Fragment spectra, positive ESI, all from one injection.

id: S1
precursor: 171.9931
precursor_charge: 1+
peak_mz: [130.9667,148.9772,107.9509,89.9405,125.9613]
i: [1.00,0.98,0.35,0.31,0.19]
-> Likely inorganic or metal-containing ion. Estimated probability 0.80. Eluted at 0.6 min.

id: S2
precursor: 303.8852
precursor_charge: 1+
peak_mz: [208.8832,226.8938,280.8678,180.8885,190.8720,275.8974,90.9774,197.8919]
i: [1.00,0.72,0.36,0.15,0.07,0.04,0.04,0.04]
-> Likely inorganic or metal-containing ion. Estimated probability 0.80. Eluted at 0.6 min.

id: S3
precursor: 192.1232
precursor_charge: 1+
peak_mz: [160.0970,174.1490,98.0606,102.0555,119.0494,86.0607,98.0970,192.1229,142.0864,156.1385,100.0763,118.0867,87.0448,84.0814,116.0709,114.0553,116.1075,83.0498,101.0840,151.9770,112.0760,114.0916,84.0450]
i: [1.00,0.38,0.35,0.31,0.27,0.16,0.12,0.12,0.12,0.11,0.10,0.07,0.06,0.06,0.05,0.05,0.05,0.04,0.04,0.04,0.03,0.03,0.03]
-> C8H18NO4+; most likely C8H17NO4 as [M+H]+. No structure assigned. Class: Organooxygen compounds. Estimated probability 0.86. Eluted at 0.6 min.
Assigned peaks: 192.1229 C8H18NO4+ (precursor); 160.0970 C7H14NO3+ (CH4O lost); 142.0864 C7H12NO2+ (CH6O2 lost); 118.0867 C5H12NO2+ (C3H6O2 lost); 116.1075 C6H14NO+ (C2H4O3 lost); 116.0709 C5H10NO2+ (C3H8O2 lost); 114.0553 C5H8NO2+ (C3H10O2 lost); 102.0555 C4H8NO2+ (C4H10O2 lost); 100.0763 C5H10NO+ (C3H8O3 lost); 98.0970 C6H12N+ (C2H6O4 lost); 98.0606 C5H8NO+ (C3H10O3 lost); 87.0448 C4H7O2+; 86.0607 C4H8NO+; 84.0814 C5H10N+; 83.0498 C5H7O+

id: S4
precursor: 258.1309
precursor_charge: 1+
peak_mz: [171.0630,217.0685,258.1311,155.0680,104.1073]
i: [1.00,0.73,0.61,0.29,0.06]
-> C10H21NNaO5+; most likely C10H21NO5 as [M+Na]+. No structure assigned. This ion alone may not settle the call. Estimated probability 0.85. Eluted at 0.6 min.
Assigned peaks: 258.1311 C10H21NNaO5+ (precursor); 171.0630 C6H12NaO4+ (C4H9NO lost); 155.0680 C6H12NaO3+; 104.1073 C5H14NO+

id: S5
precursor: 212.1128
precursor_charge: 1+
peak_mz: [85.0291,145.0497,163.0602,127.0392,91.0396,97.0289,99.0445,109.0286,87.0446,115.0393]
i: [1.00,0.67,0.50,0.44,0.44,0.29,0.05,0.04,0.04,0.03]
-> Tentatively Methyl beta-galactoside, COC1OC(CO)C(O)C(O)C1O or a related isomer (C7H14O6, [M+NH4]+). Class: Organooxygen compounds. Estimated probability 0.51. Eluted at 0.6 min.
Assigned peaks: 163.0602 C6H11O5+ (CH7NO lost); 145.0497 C6H9O4+ (CH9NO2 lost); 127.0392 C6H7O3+ (CH11NO3 lost); 109.0286 C6H5O2+; 99.0445 C5H7O2+; 97.0289 C5H5O2+; 91.0396 C3H7O3+; 85.0291 C4H5O2+
Candidates for C7H14O6 [M+NH4]+, with the chance of each: 0.51 Methyl beta-galactoside, COC1OC(CO)C(O)C(O)C1O; 0.11 1-(5-hydroxy-4-methoxy-1,3-dioxan-2-yl)ethane-1,2-diol, COC1OC(C(O)CO)OCC1O; 0.38 not listed

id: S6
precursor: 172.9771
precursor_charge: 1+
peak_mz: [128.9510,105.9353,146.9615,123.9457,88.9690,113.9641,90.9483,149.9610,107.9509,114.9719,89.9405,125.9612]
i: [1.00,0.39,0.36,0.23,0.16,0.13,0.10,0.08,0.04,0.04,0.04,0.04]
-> Likely inorganic or metal-containing ion. Estimated probability 0.80. Eluted at 0.7 min.

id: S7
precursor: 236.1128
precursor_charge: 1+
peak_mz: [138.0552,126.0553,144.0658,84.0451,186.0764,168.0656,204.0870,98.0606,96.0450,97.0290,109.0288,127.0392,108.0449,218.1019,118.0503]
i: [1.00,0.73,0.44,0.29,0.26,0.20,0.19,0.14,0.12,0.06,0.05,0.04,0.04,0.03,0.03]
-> Likely Methyl 2-acetamido-2-deoxy-glucopyranoside, COC1OC(CO)C(O)C(O)C1NC(C)=O or a close isomer (C9H17NO6, [M+H]+). Class: Organooxygen compounds. Estimated probability 0.78. Eluted at 0.8 min.
Assigned peaks: 204.0870 C8H14NO5+ (CH4O lost); 186.0764 C8H12NO4+ (CH6O2 lost); 168.0656 C8H10NO3+ (CH8O3 lost); 144.0658 C6H10NO3+ (C3H8O3 lost); 138.0552 C7H8NO2+ (C2H10O4 lost); 127.0392 C6H7O3+; 126.0553 C6H8NO2+; 109.0288 C6H5O2+; 98.0606 C5H8NO+; 97.0290 C5H5O2+; 96.0450 C5H6NO+; 84.0451 C4H6NO+

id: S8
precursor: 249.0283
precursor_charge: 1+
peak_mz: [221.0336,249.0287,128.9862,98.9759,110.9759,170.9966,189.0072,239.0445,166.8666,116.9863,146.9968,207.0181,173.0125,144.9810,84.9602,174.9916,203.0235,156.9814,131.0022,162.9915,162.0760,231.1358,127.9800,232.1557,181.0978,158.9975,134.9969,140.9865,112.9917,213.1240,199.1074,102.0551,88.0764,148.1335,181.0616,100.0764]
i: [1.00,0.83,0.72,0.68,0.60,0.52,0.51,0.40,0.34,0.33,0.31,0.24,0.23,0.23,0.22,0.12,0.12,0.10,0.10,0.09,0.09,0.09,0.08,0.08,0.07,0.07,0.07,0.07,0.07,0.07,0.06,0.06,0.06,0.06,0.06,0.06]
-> Likely calcium adduct ion: CaC7H13O7+. Estimated probability 0.84. Eluted at 0.8 min.

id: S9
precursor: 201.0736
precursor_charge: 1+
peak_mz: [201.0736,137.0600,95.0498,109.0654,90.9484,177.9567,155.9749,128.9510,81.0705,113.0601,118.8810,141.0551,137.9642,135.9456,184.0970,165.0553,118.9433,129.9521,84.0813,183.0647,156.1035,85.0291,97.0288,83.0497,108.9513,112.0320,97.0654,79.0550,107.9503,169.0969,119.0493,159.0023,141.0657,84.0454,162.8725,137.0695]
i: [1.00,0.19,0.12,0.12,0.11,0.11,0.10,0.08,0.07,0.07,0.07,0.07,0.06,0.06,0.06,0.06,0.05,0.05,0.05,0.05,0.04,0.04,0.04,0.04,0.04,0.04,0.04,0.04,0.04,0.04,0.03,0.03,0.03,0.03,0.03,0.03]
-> Likely inorganic or metal-containing ion. This scan alone may not settle the call. Estimated probability 0.78. Eluted at 0.8 min.

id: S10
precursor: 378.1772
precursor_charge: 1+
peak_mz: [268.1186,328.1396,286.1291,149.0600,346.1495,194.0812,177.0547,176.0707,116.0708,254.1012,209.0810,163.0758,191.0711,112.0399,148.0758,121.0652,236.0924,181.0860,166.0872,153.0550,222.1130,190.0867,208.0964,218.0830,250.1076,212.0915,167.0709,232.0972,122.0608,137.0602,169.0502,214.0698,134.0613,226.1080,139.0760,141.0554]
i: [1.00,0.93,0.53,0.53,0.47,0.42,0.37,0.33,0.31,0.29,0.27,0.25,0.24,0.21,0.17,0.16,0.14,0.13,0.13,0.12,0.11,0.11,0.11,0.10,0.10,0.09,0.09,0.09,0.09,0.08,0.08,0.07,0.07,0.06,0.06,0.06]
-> Likely calcium adduct ion: CaC13H33NO7Na+. Estimated probability 0.51. Eluted at 0.8 min.

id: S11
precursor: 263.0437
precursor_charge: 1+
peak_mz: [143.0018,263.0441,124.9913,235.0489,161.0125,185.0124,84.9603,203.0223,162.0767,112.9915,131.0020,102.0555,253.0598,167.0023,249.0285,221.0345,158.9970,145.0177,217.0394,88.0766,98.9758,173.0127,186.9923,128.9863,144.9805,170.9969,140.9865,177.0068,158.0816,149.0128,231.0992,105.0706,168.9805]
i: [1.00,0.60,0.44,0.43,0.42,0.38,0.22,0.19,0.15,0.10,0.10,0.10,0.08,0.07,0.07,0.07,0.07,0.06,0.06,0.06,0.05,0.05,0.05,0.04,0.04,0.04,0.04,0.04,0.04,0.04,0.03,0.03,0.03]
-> Likely calcium adduct ion: CaC8H15O7+. Estimated probability 0.76. Eluted at 0.8 min.

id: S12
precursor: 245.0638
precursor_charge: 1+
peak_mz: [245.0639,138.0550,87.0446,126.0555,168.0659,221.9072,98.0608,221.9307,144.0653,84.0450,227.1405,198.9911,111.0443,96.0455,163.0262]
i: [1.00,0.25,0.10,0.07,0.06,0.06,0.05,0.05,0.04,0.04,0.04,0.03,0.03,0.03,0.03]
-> Low-mass fragments fit 98.0608 C5H8NO+, 96.0455 C5H6NO+, 87.0446 C4H7O2+, 84.0450 C4H6NO+. No confident formula. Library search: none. Eluted at 0.9 min.

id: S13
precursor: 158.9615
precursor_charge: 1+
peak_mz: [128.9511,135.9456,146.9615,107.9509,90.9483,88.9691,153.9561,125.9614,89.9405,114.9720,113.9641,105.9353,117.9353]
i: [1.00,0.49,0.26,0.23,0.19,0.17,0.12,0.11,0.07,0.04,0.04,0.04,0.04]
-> Likely inorganic or metal-containing ion. Estimated probability 0.80. Eluted at 0.9 min.

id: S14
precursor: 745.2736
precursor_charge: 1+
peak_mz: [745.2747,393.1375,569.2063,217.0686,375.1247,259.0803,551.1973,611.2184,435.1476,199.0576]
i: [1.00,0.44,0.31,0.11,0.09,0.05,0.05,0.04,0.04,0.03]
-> C28H50NaO21+; most likely C28H50O21 as [M+Na]+. No structure assigned. Class: Organooxygen compounds. Estimated probability 0.85. Eluted at 0.9 min.
Assigned peaks: 745.2747 C28H50NaO21+ (precursor); 551.1973 C21H36NaO15+; 435.1476 C16H28NaO12+; 393.1375 C14H26NaO11+; 375.1247 C23H19O5+; 259.0803 C9H16NaO7+; 217.0686 C7H14NaO6+; 199.0576 C7H12NaO5+

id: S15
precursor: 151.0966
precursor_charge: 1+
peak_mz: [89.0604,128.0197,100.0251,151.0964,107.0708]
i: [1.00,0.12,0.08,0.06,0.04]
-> [M+H]+ of C6H14O4, probably Triethylene glycol, OCCOCCOCCO. Class: Organooxygen compounds. Estimated probability 0.72. Eluted at 0.9 min.
Assigned peaks: 151.0964 C6H15O4+ (precursor); 89.0604 C4H9O2+ (*CCOCCO)
Candidates for C6H14O4 [M+H]+, with the chance of each: 0.72 Triethylene glycol, OCCOCCOCCO; 0.28 not listed

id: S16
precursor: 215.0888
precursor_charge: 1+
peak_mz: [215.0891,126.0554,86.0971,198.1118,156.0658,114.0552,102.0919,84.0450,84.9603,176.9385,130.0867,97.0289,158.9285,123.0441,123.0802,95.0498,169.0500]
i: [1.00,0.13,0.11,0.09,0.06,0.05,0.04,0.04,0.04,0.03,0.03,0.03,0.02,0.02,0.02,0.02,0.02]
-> No confident formula. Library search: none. Eluted at 1.0 min.

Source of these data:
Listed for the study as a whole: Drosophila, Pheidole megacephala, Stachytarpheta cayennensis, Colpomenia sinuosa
MS platform: Q Exactive
This injection: extract: methanol (100%); latitude and longitude as deposited: 21.62 N, 158.01 W; method: C18 reverse phase, positive mode, Q Exactive; material: seawater dissolved organic matter
Data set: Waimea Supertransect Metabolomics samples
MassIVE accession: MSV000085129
